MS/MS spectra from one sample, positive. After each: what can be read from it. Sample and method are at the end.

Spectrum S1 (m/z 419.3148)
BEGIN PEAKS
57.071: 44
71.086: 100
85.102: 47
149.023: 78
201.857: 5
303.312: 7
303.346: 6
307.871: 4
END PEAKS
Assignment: C26H43O4+; most likely C26H42O4 as [M+H]+. No structure assigned. RT = 3.6 min.
Structure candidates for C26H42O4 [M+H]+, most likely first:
- Diisononyl phthalate, CC(C)CCCCCCOC(=O)c1ccccc1C(=O)OCCCCCCC(C)C 0.30
- Bis(3,5,5-trimethylhexyl) phthalate, CC(CCOC(=O)c1ccccc1C(=O)OCCC(C)CC(C)(C)C)CC(C)(C)C 0.05
- bis(2,4-dimethylheptyl) benzene-1,2-dicarboxylate, CCCC(C)CC(C)COC(=O)c1ccccc1C(=O)OCC(C)CC(C)CCC 0.03
- other 0.62
Peaks:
- 57.071 = C4H9+
- 71.086 = C5H11+
- 85.102 = C6H13+
- 149.023 = C8H5O3+

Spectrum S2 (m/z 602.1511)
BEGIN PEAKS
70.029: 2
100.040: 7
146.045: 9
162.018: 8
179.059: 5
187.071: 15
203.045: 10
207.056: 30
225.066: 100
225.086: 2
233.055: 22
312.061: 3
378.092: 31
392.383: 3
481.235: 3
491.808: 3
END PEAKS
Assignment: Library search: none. Formula: undetermined. Fragments with one fitting formula: 146.045 C5H8NO4+, 100.040 C4H6NO2+. RT = 3.6 min

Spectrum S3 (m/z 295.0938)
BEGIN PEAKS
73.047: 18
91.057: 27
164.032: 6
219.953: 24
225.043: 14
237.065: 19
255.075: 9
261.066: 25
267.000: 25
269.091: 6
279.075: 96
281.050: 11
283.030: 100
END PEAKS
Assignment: The ion is C16H16NaO4+. Another ion of the same compound would help confirm this. Some main peaks are unassigned, so the spectrum may be mixed. RT = 3.4 min

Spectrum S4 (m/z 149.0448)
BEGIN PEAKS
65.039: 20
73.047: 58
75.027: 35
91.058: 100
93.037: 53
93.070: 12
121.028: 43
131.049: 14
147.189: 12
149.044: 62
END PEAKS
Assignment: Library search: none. Formula: undetermined. RT = 3.5 min

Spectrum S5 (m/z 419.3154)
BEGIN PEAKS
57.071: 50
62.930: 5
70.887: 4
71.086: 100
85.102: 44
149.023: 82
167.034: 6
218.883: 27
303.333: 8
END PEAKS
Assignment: C26H43O4+; most likely C26H42O4 as [M+H]+. No structure assigned. RT = 3.4 min.
Structure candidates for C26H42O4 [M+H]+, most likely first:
- Diisononyl phthalate, CC(C)CCCCCCOC(=O)c1ccccc1C(=O)OCCCCCCC(C)C 0.30
- Bis(3,5,5-trimethylhexyl) phthalate, CC(CCOC(=O)c1ccccc1C(=O)OCCC(C)CC(C)(C)C)CC(C)(C)C 0.05
- bis(2,4-dimethylheptyl) benzene-1,2-dicarboxylate, CCCC(C)CC(C)COC(=O)c1ccccc1C(=O)OCC(C)CC(C)CCC 0.03
- other 0.62
Peaks:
- 57.071 = C4H9+
- 71.086 = C5H11+
- 85.102 = C6H13+
- 149.023 = C8H5O3+
- 167.034 = C8H7O4+

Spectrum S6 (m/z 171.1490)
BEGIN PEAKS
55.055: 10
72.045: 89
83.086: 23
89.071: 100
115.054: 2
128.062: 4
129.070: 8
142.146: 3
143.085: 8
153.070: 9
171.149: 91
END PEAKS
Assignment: C9H19N2O+; most likely C9H18N2O as [M+H]+. No structure assigned. RT = 3.3 min.
Structure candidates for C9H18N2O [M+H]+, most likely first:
- 3-Cyclohexyl-1,1-dimethylurea, CN(C)C(=O)NC1CCCCC1 0.28
- other 0.72
Peaks:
- 55.055 = C4H7+
- 72.045 = C3H6NO+
- 83.086 = C6H11+
- 89.071 = C3H9N2O+
- 171.149 = C9H19N2O+ precursor

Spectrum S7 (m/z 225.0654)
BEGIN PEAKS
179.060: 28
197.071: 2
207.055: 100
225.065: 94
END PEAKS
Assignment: [M+H]+ of C13H8N2O2, probably phenazine-1-carboxylic acid, O=C(O)c1cccc2nc3ccccc3nc12. RT = 3.4 min.
Structure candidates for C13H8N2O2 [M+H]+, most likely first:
- phenazine-1-carboxylic acid, O=C(O)c1cccc2nc3ccccc3nc12 0.90
- other 0.10
Peaks:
- 179.060 = C12H7N2+
- 207.055 = C13H7N2O+
- 225.065 = C13H9N2O2+ precursor

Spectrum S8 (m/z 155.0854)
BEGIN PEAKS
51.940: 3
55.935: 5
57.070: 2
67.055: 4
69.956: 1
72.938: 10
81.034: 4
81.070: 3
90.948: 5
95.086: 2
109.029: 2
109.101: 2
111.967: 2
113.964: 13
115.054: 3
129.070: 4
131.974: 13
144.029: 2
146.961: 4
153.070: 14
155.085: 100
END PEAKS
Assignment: The ion is C12H11+. Possibly formed in the source. RT = 3.3 min

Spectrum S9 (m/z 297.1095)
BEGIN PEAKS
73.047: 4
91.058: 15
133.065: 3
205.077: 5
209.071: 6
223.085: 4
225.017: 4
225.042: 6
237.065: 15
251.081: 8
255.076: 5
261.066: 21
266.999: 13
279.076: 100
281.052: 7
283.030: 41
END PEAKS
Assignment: The ion is C16H18NaO4+. Another ion of the same compound would help confirm this. Some main peaks are unassigned, so the spectrum may be mixed. RT = 3.6 min

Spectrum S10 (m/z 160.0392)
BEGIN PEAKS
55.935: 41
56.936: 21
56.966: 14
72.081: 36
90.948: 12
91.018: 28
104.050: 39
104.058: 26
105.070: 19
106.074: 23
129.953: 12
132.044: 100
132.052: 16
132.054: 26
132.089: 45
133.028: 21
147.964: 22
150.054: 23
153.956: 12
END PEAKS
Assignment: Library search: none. Formula: undetermined. Neutral losses: HCN to 133.028, CO to 132.044. Fragments with one fitting formula: 104.050 C7H6N+. RT = 3.2 min

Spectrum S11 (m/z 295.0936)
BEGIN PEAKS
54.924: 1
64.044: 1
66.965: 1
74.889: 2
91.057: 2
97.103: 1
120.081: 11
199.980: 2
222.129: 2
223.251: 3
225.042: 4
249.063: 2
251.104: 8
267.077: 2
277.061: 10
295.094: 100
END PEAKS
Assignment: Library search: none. Formula: undetermined. Neutral losses: CO2 to 251.104. Fragments with one fitting formula: 120.081 C8H10N+. Possible markers: 120.081 (phenylalanine immonium). RT = 3.3 min

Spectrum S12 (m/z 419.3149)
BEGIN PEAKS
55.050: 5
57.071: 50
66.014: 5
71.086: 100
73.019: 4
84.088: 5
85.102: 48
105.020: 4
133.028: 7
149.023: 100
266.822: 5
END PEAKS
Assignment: C26H43O4+; most likely C26H42O4 as [M+H]+. No structure assigned. RT = 3.3 min.
Structure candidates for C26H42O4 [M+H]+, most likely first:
- Diisononyl phthalate, CC(C)CCCCCCOC(=O)c1ccccc1C(=O)OCCCCCCC(C)C 0.30
- Bis(3,5,5-trimethylhexyl) phthalate, CC(CCOC(=O)c1ccccc1C(=O)OCCC(C)CC(C)(C)C)CC(C)(C)C 0.05
- bis(2,4-dimethylheptyl) benzene-1,2-dicarboxylate, CCCC(C)CC(C)COC(=O)c1ccccc1C(=O)OCC(C)CC(C)CCC 0.03
- other 0.62
Peaks:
- 57.071 = C4H9+
- 71.086 = C5H11+
- 85.102 = C6H13+
- 133.028 = C8H5O2+
- 149.023 = C8H5O3+

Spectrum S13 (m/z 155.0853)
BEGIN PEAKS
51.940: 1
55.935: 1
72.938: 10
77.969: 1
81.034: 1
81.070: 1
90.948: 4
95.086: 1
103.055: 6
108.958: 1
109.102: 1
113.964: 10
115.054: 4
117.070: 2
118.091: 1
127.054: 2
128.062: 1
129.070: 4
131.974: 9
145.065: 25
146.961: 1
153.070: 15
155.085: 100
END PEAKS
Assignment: The ion is C12H11+. Possibly formed in the source. RT = 3.5 min

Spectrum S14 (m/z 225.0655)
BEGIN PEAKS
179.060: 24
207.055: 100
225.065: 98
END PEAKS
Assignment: [M+H]+ of C13H8N2O2, probably phenazine-1-carboxylic acid, O=C(O)c1cccc2nc3ccccc3nc12. RT = 3.6 min.
Structure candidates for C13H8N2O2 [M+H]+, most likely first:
- phenazine-1-carboxylic acid, O=C(O)c1cccc2nc3ccccc3nc12 0.90
- other 0.10
Peaks:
- 179.060 = C12H7N2+
- 207.055 = C13H7N2O+
- 225.065 = C13H9N2O2+ precursor

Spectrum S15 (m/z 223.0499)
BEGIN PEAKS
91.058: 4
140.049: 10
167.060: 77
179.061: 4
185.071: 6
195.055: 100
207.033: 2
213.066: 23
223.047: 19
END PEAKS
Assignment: C13H7N2O2+; most likely C13H6N2O2 as [M+H]+. No structure assigned. RT = 3.2 min.
Structure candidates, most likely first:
- 6-hydroxyphenazine-1-carboxylic acid, O=C(O)c1cccc2nc3c(O)cccc3nc12 as [M+H-H2O]+ 0.06
- O=C1OC=c2c1ncc1c2=c2ccccc2=N1 as [M+H]+ 0.04
- other 0.90
Peaks:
- 140.049 = C10H6N+
- 167.060 = C11H7N2+
- 179.061 = C12H7N2+
- 195.055 = C12H7N2O+

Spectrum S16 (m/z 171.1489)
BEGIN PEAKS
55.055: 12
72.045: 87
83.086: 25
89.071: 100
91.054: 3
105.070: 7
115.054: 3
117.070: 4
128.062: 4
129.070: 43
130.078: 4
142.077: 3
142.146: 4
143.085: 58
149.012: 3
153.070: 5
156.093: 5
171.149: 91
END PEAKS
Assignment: C9H19N2O+; most likely C9H18N2O as [M+H]+. No structure assigned. A better scan would help confirm this. RT = 3.5 min.
Structure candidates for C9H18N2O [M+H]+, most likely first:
- 3-Cyclohexyl-1,1-dimethylurea, CN(C)C(=O)NC1CCCCC1 0.25
- other 0.75
Peaks:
- 55.055 = C4H7+
- 72.045 = C3H6NO+
- 83.086 = C6H11+
- 89.071 = C3H9N2O+
- 171.149 = C9H19N2O+ precursor

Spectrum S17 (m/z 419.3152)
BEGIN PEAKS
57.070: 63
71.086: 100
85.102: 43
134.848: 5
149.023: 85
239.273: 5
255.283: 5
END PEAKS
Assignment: C26H43O4+; most likely C26H42O4 as [M+H]+. No structure assigned. RT = 3.2 min.
Structure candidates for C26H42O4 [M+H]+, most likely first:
- Diisononyl phthalate, CC(C)CCCCCCOC(=O)c1ccccc1C(=O)OCCCCCCC(C)C 0.30
- Bis(3,5,5-trimethylhexyl) phthalate, CC(CCOC(=O)c1ccccc1C(=O)OCCC(C)CC(C)(C)C)CC(C)(C)C 0.05
- bis(2,4-dimethylheptyl) benzene-1,2-dicarboxylate, CCCC(C)CC(C)COC(=O)c1ccccc1C(=O)OCC(C)CC(C)CCC 0.03
- other 0.62
Peaks:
- 57.070 = C4H9+
- 71.086 = C5H11+
- 85.102 = C6H13+
- 149.023 = C8H5O3+
- 239.273 = C17H35+

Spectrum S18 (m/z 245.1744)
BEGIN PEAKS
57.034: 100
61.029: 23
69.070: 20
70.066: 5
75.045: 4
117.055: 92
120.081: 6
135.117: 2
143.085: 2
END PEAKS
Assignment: C13H25O4+; most likely C13H24O4 as [M+H]+. No structure assigned. RT = 3.6 min.
Peaks:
- 57.034 = C3H5O+
- 61.029 = C2H5O2+
- 69.070 = C5H9+
- 117.055 = C5H9O3+

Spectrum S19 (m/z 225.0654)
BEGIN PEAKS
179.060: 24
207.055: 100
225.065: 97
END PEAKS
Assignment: [M+H]+ of C13H8N2O2, probably phenazine-1-carboxylic acid, O=C(O)c1cccc2nc3ccccc3nc12. RT = 3.5 min.
Structure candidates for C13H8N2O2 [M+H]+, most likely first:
- phenazine-1-carboxylic acid, O=C(O)c1cccc2nc3ccccc3nc12 0.90
- other 0.10
Peaks:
- 179.060 = C12H7N2+
- 207.055 = C13H7N2O+
- 225.065 = C13H9N2O2+ precursor

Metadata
Organisms in the study include: Pseudomonas fluorescens CHA0, Pseudomonas donghuensis, Pseudomonas chlororaphis
Acquired on: Q Exactive HF
Preparation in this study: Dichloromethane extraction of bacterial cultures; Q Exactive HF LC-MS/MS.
Run details: extract: dichloromethane
Data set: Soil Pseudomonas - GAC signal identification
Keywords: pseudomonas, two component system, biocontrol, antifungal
